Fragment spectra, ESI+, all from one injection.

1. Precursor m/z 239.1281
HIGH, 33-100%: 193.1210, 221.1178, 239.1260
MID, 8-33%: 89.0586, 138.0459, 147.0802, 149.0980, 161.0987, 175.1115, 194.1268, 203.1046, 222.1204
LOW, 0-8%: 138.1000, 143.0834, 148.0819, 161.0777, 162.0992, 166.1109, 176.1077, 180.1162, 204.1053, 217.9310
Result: Likely formula C13H18O4 ([M+H]+, ion C13H19O4+). Confidence 0.74. RT = 147 s.
Fragment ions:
  239.1260 precursor
  221.1178 C13H17O3+
  193.1210 C12H17O2+
  175.1115 C12H15O+
  147.0802 C10H11O+
  89.0586 C4H9O2+

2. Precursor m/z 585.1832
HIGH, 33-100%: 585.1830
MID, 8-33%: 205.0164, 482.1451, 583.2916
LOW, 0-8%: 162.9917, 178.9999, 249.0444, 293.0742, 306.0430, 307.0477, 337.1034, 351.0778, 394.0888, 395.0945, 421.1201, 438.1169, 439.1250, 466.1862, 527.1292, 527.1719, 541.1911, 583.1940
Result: Neutral losses: CO2 to 541.1911, C6H10O4 to 439.1250. RT = 173 s

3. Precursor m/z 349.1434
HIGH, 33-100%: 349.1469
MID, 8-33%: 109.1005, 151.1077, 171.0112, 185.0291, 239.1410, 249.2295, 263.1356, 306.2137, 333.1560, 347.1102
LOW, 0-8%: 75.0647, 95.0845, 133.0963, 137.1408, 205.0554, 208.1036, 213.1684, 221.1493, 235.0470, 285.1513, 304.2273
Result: Low-mass fragments fit 109.1005 C8H13+. RT = 248 s

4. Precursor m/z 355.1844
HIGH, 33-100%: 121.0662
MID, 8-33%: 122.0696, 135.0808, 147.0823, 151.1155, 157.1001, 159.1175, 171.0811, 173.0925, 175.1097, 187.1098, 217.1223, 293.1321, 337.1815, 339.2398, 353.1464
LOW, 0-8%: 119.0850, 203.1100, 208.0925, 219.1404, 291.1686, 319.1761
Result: Low-mass fragments fit 159.1175 C12H15+, 157.1001 C12H13+, 135.0808 C9H11O+, 119.0850 C9H11+. RT = 252 s

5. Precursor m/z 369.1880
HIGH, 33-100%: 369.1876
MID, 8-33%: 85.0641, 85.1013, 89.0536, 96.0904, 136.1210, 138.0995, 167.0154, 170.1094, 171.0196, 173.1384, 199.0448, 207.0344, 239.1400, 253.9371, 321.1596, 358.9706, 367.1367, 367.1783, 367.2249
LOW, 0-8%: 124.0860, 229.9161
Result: Low-mass fragments fit 173.1384 C7H17N4O+, 124.0860 C6H10N3+, 85.1013 C6H13+. RT = 254 s

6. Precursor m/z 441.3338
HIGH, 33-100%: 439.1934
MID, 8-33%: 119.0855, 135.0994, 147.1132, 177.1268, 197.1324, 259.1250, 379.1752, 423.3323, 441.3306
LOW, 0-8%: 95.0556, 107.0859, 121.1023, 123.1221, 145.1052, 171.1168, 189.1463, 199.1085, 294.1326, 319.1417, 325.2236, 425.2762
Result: Best ion formula, uncertain: C29H45O3+. A better scan would help confirm this. Some main peaks are unassigned, so the spectrum may be mixed. RT = 271 s

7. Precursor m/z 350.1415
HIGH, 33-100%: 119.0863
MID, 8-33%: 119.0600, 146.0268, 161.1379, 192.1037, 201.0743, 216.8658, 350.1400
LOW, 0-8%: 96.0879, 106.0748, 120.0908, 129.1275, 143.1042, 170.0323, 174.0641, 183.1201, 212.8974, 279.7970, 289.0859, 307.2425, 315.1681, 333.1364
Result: Low-mass fragments fit 129.1275 C8H17O+, 119.0863 C9H11+, 119.0600 C7H7N2+. RT = 273 s

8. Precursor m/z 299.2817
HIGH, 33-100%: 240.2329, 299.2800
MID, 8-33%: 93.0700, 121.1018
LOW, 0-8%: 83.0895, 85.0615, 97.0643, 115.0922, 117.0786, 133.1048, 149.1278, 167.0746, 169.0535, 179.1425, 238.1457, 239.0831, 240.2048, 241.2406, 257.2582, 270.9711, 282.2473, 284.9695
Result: Likely formula C16H34N4O ([M+H]+, ion C16H35N4O+). A better scan would help confirm this. Confidence 0.88. RT = 276 s.
Chance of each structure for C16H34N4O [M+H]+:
  N-[4-(diaminomethylideneamino)butyl]undecanamide, CCCCCCCCCCC(=O)NCCCCNC(=N)N (in silico) 9%
  other 91%
Fragment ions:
  299.2800 precursor
  257.2582 C15H33N2O+
  240.2329 C15H30NO+
  121.1018 C9H13+
  97.0643 C6H9O+
  93.0700 C7H9+

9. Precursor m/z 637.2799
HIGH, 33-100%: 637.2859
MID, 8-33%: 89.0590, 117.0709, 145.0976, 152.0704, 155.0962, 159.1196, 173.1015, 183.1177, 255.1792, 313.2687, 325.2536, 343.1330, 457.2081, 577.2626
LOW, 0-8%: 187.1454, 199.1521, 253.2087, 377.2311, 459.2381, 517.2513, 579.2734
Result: Best ion formula, uncertain: C30H46NaO13+. A better scan would help confirm this. RT = 312 s

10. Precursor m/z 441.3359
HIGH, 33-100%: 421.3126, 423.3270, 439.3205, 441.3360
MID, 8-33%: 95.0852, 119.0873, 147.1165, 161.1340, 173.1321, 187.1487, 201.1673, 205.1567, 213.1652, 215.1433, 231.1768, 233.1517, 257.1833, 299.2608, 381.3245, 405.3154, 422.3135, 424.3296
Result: Best ion formula, uncertain: C29H45O3+. A better scan would help confirm this. RT = 323 s

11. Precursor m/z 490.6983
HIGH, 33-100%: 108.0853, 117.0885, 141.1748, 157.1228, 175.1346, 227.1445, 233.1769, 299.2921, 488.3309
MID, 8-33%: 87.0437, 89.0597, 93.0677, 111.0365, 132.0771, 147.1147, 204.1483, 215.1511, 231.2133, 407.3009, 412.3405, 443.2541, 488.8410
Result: Low-mass fragments fit 157.1228 C9H17O2+, 89.0597 C4H9O2+, 87.0437 C4H7O2+. RT = 498 s

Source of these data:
Sample origin: Homo sapiens
Acquired on: maXis
Study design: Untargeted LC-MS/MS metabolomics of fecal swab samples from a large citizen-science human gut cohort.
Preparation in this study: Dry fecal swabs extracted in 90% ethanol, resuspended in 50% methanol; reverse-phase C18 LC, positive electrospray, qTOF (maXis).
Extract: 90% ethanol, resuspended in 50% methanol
Clinical group: unhealthy (not otherwise specified)
Material: feces
Dataset: AmericanGut3K dataset
